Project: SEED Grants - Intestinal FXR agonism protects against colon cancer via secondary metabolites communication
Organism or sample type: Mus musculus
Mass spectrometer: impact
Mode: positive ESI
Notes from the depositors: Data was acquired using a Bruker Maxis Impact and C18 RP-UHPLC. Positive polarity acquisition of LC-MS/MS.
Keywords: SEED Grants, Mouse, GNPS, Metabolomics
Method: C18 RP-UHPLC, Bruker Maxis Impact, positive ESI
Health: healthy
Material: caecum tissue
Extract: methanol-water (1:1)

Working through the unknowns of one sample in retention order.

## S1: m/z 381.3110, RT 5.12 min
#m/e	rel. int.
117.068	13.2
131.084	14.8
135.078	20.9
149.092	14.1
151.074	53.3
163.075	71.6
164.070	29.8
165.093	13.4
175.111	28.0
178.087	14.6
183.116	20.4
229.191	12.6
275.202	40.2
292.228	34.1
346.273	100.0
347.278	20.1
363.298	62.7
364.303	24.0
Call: The ion is C22H41N2O3+. A better scan would help confirm this.

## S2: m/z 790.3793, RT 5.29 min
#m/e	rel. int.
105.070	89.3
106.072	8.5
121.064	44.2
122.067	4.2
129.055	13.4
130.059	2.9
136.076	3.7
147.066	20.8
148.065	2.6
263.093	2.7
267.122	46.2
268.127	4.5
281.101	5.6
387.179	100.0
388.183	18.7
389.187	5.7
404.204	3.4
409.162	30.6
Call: Best ion formula, uncertain: C44H56NO12+. This ion alone may not settle the call.
Assigned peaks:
  105.070 C8H9+
  121.064 C8H9O+
  129.055 C6H9O3+
  147.066 C6H11O4+
  267.122 C14H19O5+
  281.101 C14H17O6+
  387.179 C22H27O6+
  409.162 C24H25O6+

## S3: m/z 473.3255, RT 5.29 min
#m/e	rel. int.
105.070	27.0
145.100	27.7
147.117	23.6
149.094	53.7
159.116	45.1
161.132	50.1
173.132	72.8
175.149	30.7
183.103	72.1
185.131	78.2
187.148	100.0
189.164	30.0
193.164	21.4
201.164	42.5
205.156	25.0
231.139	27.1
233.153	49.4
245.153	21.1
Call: Likely formula C29H44O5 ([M+H]+, ion C29H45O5+).
Assigned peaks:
  105.070 C8H9+
  147.117 C11H15+
  159.116 C12H15+
  161.132 C12H17+
  173.132 C13H17+
  185.131 C14H17+
  187.148 C14H19+
  189.164 C14H21+
  201.164 C15H21+
  233.153 C15H21O2+
  245.153 C16H21O2+

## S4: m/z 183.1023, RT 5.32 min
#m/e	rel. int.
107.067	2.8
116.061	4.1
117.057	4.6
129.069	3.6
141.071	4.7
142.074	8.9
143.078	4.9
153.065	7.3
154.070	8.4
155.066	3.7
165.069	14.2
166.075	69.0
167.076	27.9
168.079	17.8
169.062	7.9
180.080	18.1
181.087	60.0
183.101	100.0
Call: The ion is C10H15O3+. Possibly formed in the source.

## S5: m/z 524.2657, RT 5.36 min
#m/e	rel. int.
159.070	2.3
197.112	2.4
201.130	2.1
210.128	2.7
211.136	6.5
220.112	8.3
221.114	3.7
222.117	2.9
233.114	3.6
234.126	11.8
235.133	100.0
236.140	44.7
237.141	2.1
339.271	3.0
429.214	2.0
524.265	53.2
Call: Best ion formula, uncertain: C30H38NO7+. A better scan would help confirm this.
Assigned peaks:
  220.112 C16H14N+
  235.133 C14H19O3+
  524.265 C30H38NO7+ precursor

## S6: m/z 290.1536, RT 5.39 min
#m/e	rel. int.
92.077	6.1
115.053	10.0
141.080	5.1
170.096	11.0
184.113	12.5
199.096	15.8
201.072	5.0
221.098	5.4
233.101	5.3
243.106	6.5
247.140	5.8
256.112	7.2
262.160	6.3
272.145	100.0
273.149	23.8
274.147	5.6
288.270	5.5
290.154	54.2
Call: By mass alone: 170.096 C12H12N+, 115.053 C9H7+.

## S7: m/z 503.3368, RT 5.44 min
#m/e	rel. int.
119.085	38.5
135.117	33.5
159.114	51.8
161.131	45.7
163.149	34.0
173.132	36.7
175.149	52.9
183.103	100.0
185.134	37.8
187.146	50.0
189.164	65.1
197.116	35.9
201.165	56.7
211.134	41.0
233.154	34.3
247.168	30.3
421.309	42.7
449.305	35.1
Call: Likely formula C30H46O6 ([M+H]+, ion C30H47O6+).

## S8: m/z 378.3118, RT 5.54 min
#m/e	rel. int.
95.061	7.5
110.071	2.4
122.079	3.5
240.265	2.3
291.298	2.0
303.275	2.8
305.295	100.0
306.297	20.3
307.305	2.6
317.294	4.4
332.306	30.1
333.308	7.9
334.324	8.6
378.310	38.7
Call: Neutral losses: CH2O2 to 332.306. Tentative formulas, best first: C22H40N3O2+ (score 0.13, explains 39%).

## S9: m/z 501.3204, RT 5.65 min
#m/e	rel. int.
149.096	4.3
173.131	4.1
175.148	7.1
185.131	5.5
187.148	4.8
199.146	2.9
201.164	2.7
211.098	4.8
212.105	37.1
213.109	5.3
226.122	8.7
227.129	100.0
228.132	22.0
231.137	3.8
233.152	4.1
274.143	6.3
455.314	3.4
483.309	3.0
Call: The ion is C30H45O6+. A better scan would help confirm this.

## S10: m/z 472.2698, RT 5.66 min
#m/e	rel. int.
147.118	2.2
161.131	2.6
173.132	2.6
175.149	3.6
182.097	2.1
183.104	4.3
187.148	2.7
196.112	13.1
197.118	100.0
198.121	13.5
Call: Best ion formula, uncertain: C27H38NO6+. A better scan would help confirm this.

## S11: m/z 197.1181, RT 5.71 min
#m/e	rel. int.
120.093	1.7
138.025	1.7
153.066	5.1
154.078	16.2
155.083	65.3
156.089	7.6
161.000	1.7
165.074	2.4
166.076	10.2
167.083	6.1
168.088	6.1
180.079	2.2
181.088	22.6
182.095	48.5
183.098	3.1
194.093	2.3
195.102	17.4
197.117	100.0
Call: The ion is C11H17O3+. Possibly formed in the source.

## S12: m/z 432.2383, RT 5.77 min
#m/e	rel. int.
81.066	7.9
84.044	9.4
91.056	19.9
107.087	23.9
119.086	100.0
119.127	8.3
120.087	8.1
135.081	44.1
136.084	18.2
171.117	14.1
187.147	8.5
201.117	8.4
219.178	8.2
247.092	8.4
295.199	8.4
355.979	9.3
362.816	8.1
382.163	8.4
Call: The ion is C24H34NO6+. A better scan would help confirm this.
Assigned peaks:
  84.044 C4H6NO+
  119.086 C9H11+
  171.117 C13H15+
  187.147 C14H19+

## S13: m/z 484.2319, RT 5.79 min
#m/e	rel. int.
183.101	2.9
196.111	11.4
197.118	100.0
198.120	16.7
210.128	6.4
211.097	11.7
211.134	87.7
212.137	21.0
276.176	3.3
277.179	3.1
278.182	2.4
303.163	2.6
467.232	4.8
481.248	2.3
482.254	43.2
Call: Best ion formula, uncertain: C28H30N5O3+. A better scan would help confirm this.

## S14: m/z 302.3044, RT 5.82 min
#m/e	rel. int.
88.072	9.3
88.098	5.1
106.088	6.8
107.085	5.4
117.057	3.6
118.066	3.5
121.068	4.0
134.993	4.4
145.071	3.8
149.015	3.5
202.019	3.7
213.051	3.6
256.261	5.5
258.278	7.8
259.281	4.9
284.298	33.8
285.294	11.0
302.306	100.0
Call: The ion is C18H40NO2+. A better scan would help confirm this.

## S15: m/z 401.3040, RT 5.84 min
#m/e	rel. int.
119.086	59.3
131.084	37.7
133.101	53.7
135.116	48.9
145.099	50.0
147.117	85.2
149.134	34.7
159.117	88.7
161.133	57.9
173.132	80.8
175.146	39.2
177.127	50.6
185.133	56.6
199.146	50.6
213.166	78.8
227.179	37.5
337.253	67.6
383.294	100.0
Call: Tentatively CCOC(=O)CCC(C)C1CCC2C3C(O)C(O)C4CC(O)CCC4(C)C3CCC12C (C26H44O5, [M+H-2H2O]+).
Assigned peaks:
  119.086 C9H11+
  133.101 C10H13+
  135.116 C10H15+
  147.117 C11H15+
  159.117 C12H15+
  161.133 C12H17+
  173.132 C13H17+
  177.127 C12H17O+
  227.179 C17H23+
  337.253 C24H33O+ (C2H8O2 lost)
  383.294 C26H39O2+ (H2O lost)
Chance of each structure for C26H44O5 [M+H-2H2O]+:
  CCOC(=O)CCC(C)C1CCC2C3C(O)C(O)C4CC(O)CCC4(C)C3CCC12C: 0.56
  CC(CCC(=O)OCCO)C1CCC2C3C(O)CC4CC(O)CCC4(C)C3CCC12C: 0.03
  something else: 0.41
